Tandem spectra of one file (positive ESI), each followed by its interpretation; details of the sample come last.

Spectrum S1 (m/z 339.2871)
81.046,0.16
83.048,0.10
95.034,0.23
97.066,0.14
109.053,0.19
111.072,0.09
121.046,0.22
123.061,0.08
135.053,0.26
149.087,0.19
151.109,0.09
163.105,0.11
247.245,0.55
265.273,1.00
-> The ion is C21H39O3+. A better scan would help confirm this. Some main peaks are unassigned, so the spectrum may be mixed. Retention time: 3821 s.

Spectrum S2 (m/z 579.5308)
95.085,1.00 = C7H11+
96.088,0.06
97.101,0.30 = C7H13+
109.101,0.69 = C8H13+
110.104,0.04
111.116,0.13 = C8H15+
123.116,0.34 = C9H15+
125.132,0.03
137.132,0.13 = C10H17+
151.148,0.04 = C11H19+
165.164,0.03
239.237,0.07 = C16H31O+
267.268,0.03
579.533,0.19 = precursor
-> Ion formula probably C37H71O4+. Retention time: 3803 s.

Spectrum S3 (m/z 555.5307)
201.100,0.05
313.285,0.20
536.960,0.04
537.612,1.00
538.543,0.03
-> Likely inorganic or metal-containing ion. Retention time: 3806 s.

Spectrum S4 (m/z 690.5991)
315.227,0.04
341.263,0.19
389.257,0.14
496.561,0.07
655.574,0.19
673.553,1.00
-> Ion formula probably C43H80NO5+. Some main peaks are unassigned, so the spectrum may be mixed. Retention time: 3812 s.

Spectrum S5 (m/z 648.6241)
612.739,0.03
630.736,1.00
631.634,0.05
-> Likely inorganic or metal-containing ion. Retention time: 3833 s.

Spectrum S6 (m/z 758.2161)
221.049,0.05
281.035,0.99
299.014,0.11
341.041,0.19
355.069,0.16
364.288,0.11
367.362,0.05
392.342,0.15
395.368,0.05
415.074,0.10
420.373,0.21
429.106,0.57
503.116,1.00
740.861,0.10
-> Likely siloxane background ion. A better scan would help confirm this. Retention time: 3831 s.

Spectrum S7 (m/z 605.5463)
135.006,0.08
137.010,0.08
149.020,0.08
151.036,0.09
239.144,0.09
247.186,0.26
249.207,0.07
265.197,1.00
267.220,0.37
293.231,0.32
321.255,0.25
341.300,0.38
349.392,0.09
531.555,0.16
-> Ion formula probably C39H73O4+. Retention time: 3815 s.

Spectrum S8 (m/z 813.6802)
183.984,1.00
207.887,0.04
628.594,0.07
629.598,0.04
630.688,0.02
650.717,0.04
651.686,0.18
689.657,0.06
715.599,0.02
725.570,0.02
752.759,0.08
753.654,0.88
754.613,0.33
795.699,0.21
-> Ion formula probably C47H94N2O6P+. Another ion of the same compound would help confirm this. Retention time: 3733 s.

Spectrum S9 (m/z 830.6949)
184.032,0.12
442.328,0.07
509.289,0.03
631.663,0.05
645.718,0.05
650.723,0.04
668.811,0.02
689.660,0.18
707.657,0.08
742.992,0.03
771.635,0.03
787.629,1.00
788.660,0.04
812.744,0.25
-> The ion is C48H97NO7P+. A better scan would help confirm this. Some main peaks are unassigned, so the spectrum may be mixed. Retention time: 3772 s.

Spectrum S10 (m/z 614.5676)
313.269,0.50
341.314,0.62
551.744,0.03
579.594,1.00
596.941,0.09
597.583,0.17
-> Ion formula probably C37H76NO5+. Some main peaks are unassigned, so the spectrum may be mixed. Retention time: 3801 s.

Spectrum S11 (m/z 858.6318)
385.355,0.20
474.451,1.00 = C28H60NO4+
717.731,0.03
840.703,0.11
-> The ion is C51H89NO7P+. Class: Glycerophospholipids. A better scan would help confirm this. Retention time: 3780 s.

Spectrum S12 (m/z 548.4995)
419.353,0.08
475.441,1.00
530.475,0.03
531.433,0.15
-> The ion is C35H66NO3+. A better scan would help confirm this. Retention time: 3737 s.

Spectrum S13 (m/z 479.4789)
95.085,0.23 = C7H11+
97.101,0.19 = C7H13+
109.101,0.18 = C8H13+
111.116,0.12 = C8H15+
123.116,0.12 = C9H15+
135.117,0.06 = C10H15+
137.132,0.07 = C10H17+
139.112,0.07 = C9H15O+
149.132,0.06 = C11H17+
153.127,0.06 = C10H17O+
163.148,0.05 = C12H19+
425.434,0.67 = C28H57O2+
426.438,0.13
479.481,1.00 = precursor
-> Ion formula probably C32H63O2+. Retention time: 3835 s.

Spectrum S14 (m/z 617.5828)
93.069,0.34 = C7H9+
95.085,0.95 = C7H11+
97.064,0.39 = C6H9O+
97.101,0.51 = C7H13+
107.085,0.32 = C8H11+
109.101,0.76 = C8H13+
121.101,0.70 = C9H13+
123.116,0.43 = C9H15+
135.117,0.70 = C10H15+
149.132,0.32 = C11H17+
279.268,0.77 = C19H35O+
307.299,0.81 = C21H39O+
335.330,1.00 = C23H43O+
599.572,0.27
-> Ion formula probably C41H77O3+. A better scan would help confirm this. Retention time: 3791 s.

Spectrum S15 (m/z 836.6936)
95.085,0.03
146.982,0.03
184.073,0.06
252.268,0.04 = C17H34N+
264.268,0.20 = C18H34N+
280.300,0.20 = C19H38N+
292.299,1.00 = C20H38N+
293.303,0.03
294.315,0.02
310.310,0.09 = C20H40NO+
653.604,0.02
654.615,0.02
656.634,0.02
658.649,0.03
-> Tentatively the lipid HexCer 44:3;O2 (C50H93NO8, [M+H]+). Retention time: 3767 s.

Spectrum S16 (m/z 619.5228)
95.085,0.06 = C7H11+
97.101,0.05 = C7H13+
109.101,0.06 = C8H13+
123.117,0.03 = C9H15+
266.283,0.10
282.279,0.03
310.310,0.06
313.273,0.28 = C19H37O3+
335.256,0.04 = C21H35O3+
336.325,0.04
341.304,0.17 = C21H41O3+
525.100,0.05
543.111,0.02
619.526,1.00 = precursor
-> C37H72NaO5+; most likely C37H72O5 as [M+Na]+. No structure assigned. Class: Glycerolipids. Retention time: 3807 s.

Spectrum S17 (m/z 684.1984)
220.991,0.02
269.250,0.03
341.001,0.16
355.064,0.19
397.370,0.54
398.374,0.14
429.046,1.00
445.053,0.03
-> Likely siloxane background ion. A better scan would help confirm this. Retention time: 3743 s.

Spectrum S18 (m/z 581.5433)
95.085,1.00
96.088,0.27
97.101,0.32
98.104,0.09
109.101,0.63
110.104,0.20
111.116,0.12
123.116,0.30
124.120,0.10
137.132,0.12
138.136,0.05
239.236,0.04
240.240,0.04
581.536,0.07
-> Likely inorganic or metal-containing ion. A better scan would help confirm this. Retention time: 3815 s.

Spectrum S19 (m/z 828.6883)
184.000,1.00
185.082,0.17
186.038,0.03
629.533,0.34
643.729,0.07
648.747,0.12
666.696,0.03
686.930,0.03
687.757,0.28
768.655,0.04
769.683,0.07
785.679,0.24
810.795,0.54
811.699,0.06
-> Ion formula probably C48H94NO9+. A better scan would help confirm this. Retention time: 3766 s.

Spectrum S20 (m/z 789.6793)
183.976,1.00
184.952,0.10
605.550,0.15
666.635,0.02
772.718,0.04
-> Ion formula probably C45H94N2O6P+. Another ion of the same compound would help confirm this. Retention time: 3732 s.

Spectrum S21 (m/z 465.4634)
95.085,0.24 = C7H11+
97.101,0.18 = C7H13+
109.101,0.19 = C8H13+
111.116,0.11 = C8H15+
123.117,0.13 = C9H15+
135.117,0.06 = C10H15+
137.132,0.06 = C10H17+
139.112,0.07 = C9H15O+
149.132,0.06 = C11H17+
153.127,0.06 = C10H17O+
167.143,0.05 = C11H19O+
411.419,0.73 = C27H55O2+
412.422,0.11
465.466,1.00 = precursor
-> Ion formula probably C31H61O2+. Another ion of the same compound would help confirm this. Retention time: 3767 s.

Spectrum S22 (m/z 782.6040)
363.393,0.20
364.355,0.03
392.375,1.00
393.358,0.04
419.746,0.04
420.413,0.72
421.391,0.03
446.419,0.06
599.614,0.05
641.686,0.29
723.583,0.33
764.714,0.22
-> Ion formula probably C45H85NO7P+. A better scan would help confirm this. Some main peaks are unassigned, so the spectrum may be mixed. Retention time: 3725 s.

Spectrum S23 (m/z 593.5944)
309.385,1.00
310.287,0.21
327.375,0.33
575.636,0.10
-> Ion formula probably C38H77N2O2+. A better scan would help confirm this. Some main peaks are unassigned, so the spectrum may be mixed. Retention time: 3770 s.

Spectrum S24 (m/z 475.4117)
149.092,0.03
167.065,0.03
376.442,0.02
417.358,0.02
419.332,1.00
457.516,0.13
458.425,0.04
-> Ion formula probably C31H55O3+. A better scan would help confirm this. Some main peaks are unassigned, so the spectrum may be mixed. Retention time: 3744 s.

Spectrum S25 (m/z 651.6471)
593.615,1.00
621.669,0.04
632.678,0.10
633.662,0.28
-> Likely inorganic or metal-containing ion. A better scan would help confirm this. Retention time: 3772 s.

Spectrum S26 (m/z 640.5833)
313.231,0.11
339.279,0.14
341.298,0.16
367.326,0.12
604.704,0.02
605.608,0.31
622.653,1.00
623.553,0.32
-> The ion is C39H78NO5+. A better scan would help confirm this. Some main peaks are unassigned, so the spectrum may be mixed. Retention time: 3810 s.

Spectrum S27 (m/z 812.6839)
184.073,0.18 = C5H15NO4P+
207.998,0.08
252.268,0.19 = C17H34N+
253.271,0.14
264.268,1.00 = C18H34N+
265.271,0.85
266.274,0.19
282.279,0.09 = C18H36NO+
283.282,0.08
620.625,0.10
631.620,0.24
632.624,0.43
634.640,0.13
650.634,0.11
-> Ion formula probably C48H95NO6P+. Another ion of the same compound would help confirm this. Retention time: 3770 s.

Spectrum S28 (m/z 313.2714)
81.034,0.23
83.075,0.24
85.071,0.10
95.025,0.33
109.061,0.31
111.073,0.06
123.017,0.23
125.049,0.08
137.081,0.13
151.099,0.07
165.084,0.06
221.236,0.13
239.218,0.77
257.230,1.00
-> Ion formula probably C19H37O3+. A better scan would help confirm this. Some main peaks are unassigned, so the spectrum may be mixed. Retention time: 3806 s.

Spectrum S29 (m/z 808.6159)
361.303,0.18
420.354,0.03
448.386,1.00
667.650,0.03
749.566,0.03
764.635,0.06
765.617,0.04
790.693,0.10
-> The ion is C47H87NO7P+. A better scan would help confirm this. Retention time: 3815 s.

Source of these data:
Organism: Homo sapiens
MS platform: LTQ Orbitrap Velos
Material: Calu-3 2B4 cells
Treatment: MERS-CoV delta35 mutant infection
Time: 3 hours
Method: lipidomics, positive mode
Data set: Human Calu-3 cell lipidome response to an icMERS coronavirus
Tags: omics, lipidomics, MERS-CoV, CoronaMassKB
